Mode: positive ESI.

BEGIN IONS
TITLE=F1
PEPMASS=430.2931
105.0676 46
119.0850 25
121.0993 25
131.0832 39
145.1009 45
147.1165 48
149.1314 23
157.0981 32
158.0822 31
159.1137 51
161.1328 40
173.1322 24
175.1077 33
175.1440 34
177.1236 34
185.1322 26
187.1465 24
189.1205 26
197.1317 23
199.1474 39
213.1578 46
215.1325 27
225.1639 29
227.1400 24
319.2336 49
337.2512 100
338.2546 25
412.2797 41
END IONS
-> Composition C26H40NO4+; not identified further. May be an in-source fragment. Retention time: 253 s.

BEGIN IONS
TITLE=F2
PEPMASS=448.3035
133.0997 14 C10H13+
145.1000 17 C11H13+
147.1154 21 C11H15+
157.0996 14 C12H13+
158.0797 100 C7H12NO3+
159.1162 35 C12H15+
161.1316 16 C12H17+
163.1124 18
175.1473 13 C13H19+
185.1302 18 C14H17+
189.1271 14 C13H17O+
199.1473 36 C15H19+
209.1300 33 C16H17+
211.1455 28 C16H19+
213.1618 37 C16H21+
227.1446 26
227.1765 15 C17H23+
238.1437 14 C13H20NO3+
253.1562 14
263.1776 14
317.2234 14 C24H29+
319.2379 26 C24H31+
335.2345 42 C24H31O+
336.2367 14
337.2476 67 C24H33O+
338.2544 14
355.2548 13
412.2804 46 C26H38NO3+
END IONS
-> Composition C26H42NO5+; not identified further. Class: Steroids and steroid derivatives. This scan alone may not settle the call. Confidence 0.97. Retention time: 254 s.

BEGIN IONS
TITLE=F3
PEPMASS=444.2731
145.0999 28 C11H13+
147.1164 24 C11H15+
157.0992 25 C12H13+
158.0782 69
159.1147 30 C12H15+
163.1093 20 C11H15O+
173.0944 34 C12H13O+
173.1310 19 C13H17+
175.1122 34
185.1307 26 C14H17+
197.1333 25
199.1482 27
201.1282 21
209.1315 37 C16H17+
211.1459 29 C16H19+
213.1633 27 C16H21+
227.1403 50 C16H19O+
235.1476 21 C18H19+
241.1559 23 C17H21O+
253.1563 27 C18H21O+
279.1718 21 C20H23O+
317.2260 30 C24H29+
333.2176 35 C24H29O+
335.2352 100 C24H31O+
351.2301 52 C24H31O2+
353.2439 25 C24H33O2+
410.2689 24
426.2629 50 C26H36NO4+
END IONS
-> Ion formula probably C26H38NO5+. Confidence 0.80. Retention time: 259 s.

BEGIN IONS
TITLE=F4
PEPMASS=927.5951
158.0788 4
255.2097 3
317.2287 3
335.2335 22 C24H31O+
336.2379 6
337.2489 8 C24H33O+
353.2471 19 C24H33O2+
354.2506 5
355.2612 4
371.2545 9 C24H35O3+
372.2619 3
410.2672 24 C26H36NO3+
411.2692 7
412.2823 24 C26H38NO3+
413.2859 5
428.2766 42 C26H38NO4+
429.2791 12
430.2924 29 C26H40NO4+
431.2934 6
444.2732 5
446.2874 100 C26H40NO5+
447.2911 28
448.3001 13 C26H42NO5+
462.2816 3
464.2990 33 C26H42NO6+
465.2986 9
466.3099 3
480.2745 7
END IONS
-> Ion formula probably C52H83N2O12+. Class: Steroids and steroid derivatives. Confidence 0.86. Retention time: 261 s.

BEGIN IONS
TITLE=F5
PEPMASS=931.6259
158.0790 5 C7H12NO3+
319.2408 7 C24H31+
335.2349 10 C24H31O+
337.2485 23
338.2560 6
355.2615 14 C24H35O2+
400.2828 9 C25H38NO3+
410.2663 9 C26H36NO3+
411.2673 5
412.2843 54
413.2873 17
414.2926 7
428.2785 14
429.2805 5
430.2930 100 C26H40NO4+
431.2978 32
432.3061 5 C26H42NO4+
446.2893 33
447.2912 11
448.3053 59
449.3063 17
462.2682 10 C22H40NO9+
464.2841 39
465.2862 10
466.2883 7
466.3130 7 C26H44NO6+
480.2766 8 C22H42NO10+
482.2967 12
END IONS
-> Ion formula probably C52H87N2O12+. This scan alone may not settle the call. Confidence 0.75. Retention time: 269 s.

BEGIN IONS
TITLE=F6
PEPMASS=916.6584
339.2666 8 C24H35O+
412.2815 14 C26H38NO3+
413.2863 4
414.2974 100 C26H40NO3+
415.3011 30
416.3035 4
428.3137 30 C27H42NO3+
429.3171 12
430.2951 12
431.2972 3
432.3077 25 C26H42NO4+
433.3104 7
446.3244 11 C27H44NO4+
447.3249 4
450.3181 14 C26H44NO5+
451.3212 4
464.3347 6 C27H46NO5+
472.3002 23
END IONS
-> Ion formula probably C52H90N3O10+. This ion alone may not settle the call. Confidence 0.76. Retention time: 278 s.

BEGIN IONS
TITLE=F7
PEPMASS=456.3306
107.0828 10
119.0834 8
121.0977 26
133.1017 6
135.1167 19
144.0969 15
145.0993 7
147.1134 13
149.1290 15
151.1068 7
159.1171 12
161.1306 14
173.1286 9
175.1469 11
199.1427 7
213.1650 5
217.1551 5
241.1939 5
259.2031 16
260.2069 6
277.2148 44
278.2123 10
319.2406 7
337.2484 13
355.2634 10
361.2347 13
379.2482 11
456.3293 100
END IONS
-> Low-mass fragments fit 135.1167 C10H15+. Formula: undetermined. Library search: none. Retention time: 298 s.

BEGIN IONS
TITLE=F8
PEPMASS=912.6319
337.2517 9 C24H33O+
355.2604 9 C24H35O2+
412.2828 19 C26H38NO3+
413.2864 5
414.2974 18 C26H40NO3+
415.3037 5
428.3134 7 C27H42NO3+
430.2928 90 C26H40NO4+
431.2971 25
432.3029 10
448.3044 100 C26H42NO5+
449.3080 29
450.3117 6
463.3149 3
464.3305 5
465.3331 11 C31H45O3+
466.3219 4 C25H44N3O5+
470.2857 42
471.2898 4
END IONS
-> Ion formula probably C52H86N3O10+. This ion alone may not settle the call. Confidence 0.64. Retention time: 299 s.

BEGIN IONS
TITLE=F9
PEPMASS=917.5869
339.2657 3
412.2823 4 C26H38NO3+
414.2975 50
415.3015 16
430.2927 18
431.2958 7
432.3079 29
433.3108 10
448.3036 18 C26H42NO5+
449.3079 7
450.3153 9
451.3208 3
470.2852 100
471.2895 28
472.3004 42
473.3038 8
END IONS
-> Ion formula probably C52H82N2NaO10+. Confidence 0.72. Retention time: 301 s.

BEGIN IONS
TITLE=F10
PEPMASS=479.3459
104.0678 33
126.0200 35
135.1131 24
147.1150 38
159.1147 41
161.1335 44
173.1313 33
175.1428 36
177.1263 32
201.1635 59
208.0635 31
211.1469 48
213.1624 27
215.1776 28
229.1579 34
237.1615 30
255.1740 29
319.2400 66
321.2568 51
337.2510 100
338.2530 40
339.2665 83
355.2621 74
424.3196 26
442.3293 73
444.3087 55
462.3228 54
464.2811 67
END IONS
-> Mass differences fit H2O + NH3 to 444.3087. Ranked ion formulas (unconfirmed): C27H47N2O5+ 0.83. If C27H47N2O5+: fragment formulas: 444.3087 C27H42NO4+, 355.2621 C24H35O2+, 339.2665 C24H35O+, 337.2510 C24H33O+, 321.2568 C24H33+, 319.2400 C24H31+, 255.1740 C18H23O+, 237.1615 C18H21+, 229.1579 C16H21O+, 215.1776 C16H23+, 213.1624 C16H21+, 211.1469 C16H19+, 201.1635 C15H21+, 177.1263 C12H17O+, 175.1428 C8H19N2O2+, 173.1313 C13H17+, 159.1147 C12H15+, 147.1150 C11H15+. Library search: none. Retention time: 310 s.

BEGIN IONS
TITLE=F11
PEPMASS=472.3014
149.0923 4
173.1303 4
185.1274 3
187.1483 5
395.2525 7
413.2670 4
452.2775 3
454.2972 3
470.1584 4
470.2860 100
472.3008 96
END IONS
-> Ion formula probably C26H43NNaO5+. Retention time: 313 s.

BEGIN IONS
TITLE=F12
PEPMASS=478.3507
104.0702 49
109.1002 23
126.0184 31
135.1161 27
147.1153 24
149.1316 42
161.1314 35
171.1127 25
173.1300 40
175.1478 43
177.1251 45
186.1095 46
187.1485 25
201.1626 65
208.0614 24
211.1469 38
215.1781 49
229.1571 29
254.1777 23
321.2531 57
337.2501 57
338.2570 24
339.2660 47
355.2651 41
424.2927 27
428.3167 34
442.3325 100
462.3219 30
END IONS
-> Composition C28H48NO5+; not identified further. Retention time: 313 s.

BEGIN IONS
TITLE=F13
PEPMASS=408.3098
121.0961 7
133.1020 8
135.1119 7
145.0995 10 C11H13+
147.1156 10 C11H15+
151.1095 7 C10H15O+
159.1142 15
161.1316 11 C12H17+
173.1336 11
185.1304 11 C14H17+
187.1482 9
199.1433 8
211.1490 7
213.1621 14 C16H21+
215.1791 6 C16H23+
227.1437 10
227.1783 9
241.1584 12
245.1529 7
245.1869 8 C17H25O+
247.1690 11 C16H23O2+
259.1644 6
319.2408 16 C24H31+
337.2518 66 C24H33O+
338.2580 14
355.2597 100 C24H35O2+
356.2648 26
373.2720 15 C24H37O3+
END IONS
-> [M+NH4]+ of C24H38O4; a weak lead is 7alpha-hydroxy-3-oxo-5beta-cholan-24-oate, CC(CCC(=O)O)C1CCC2C3C(O)CC4CC(=O)CCC4(C)C3CCC12C or something close to it. Class: Steroids and steroid derivatives. Confidence 0.65. Retention time: 320 s.
Possible structures for C24H38O4 [M+NH4]+ (probability): 0.39 7alpha-hydroxy-3-oxo-5beta-cholan-24-oate, CC(CCC(=O)O)C1CCC2C3C(O)CC4CC(=O)CCC4(C)C3CCC12C; 0.24 12alpha-hydroxy-3-oxo-5beta-cholan-24-oate, CC(CCC(=O)O)C1CCC2C3CCC4CC(=O)CCC4(C)C3CC(O)C12C; 0.06 3beta-Hydroxy-11-oxo-5beta-cholan-24-oic Acid, CC(CCC(=O)O)C1CCC2C3CCC4CC(O)CCC4(C)C3C(=O)CC12C; 0.05 CC(CCC(=O)O)C1CCC2C3CC(=O)C4CC(O)CCC4(C)C3CCC12C; 0.26 not listed

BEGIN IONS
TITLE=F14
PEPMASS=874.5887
126.0199 12 C2H8NO3S+
158.0798 4
323.2733 4
335.2379 5
337.2519 5
341.2823 7
353.2463 9
355.2598 4
410.2691 4
412.2827 11
414.2993 8
428.2774 100
429.2813 22
430.2913 15 C26H40NO4+
431.2956 4
448.3105 6
464.2789 4
466.2986 61
467.2999 17
468.3028 4
470.2788 3
482.2933 21 C26H44NO5S+
483.2925 6
484.3044 4
487.3023 4
END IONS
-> Ion formula probably C50H84NO9S+. This scan alone may not settle the call. Confidence 0.69. Retention time: 320 s.

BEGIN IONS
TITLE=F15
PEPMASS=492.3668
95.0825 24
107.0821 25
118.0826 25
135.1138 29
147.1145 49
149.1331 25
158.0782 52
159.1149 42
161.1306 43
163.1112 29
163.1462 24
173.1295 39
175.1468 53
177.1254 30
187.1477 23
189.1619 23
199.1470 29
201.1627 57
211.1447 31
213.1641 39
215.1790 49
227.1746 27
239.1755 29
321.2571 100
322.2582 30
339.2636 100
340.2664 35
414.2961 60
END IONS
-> Ion formula probably C29H50NO5+. This scan alone may not settle the call. Retention time: 323 s.

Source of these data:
Source given for the study: animalia
MS platform: maXis
Preparation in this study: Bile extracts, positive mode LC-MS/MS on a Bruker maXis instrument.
Method: positive mode LC-MS/MS, maXis
Material: bile
Dataset: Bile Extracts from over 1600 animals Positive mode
Tags: Bile Acids, Animals, Bile Salts
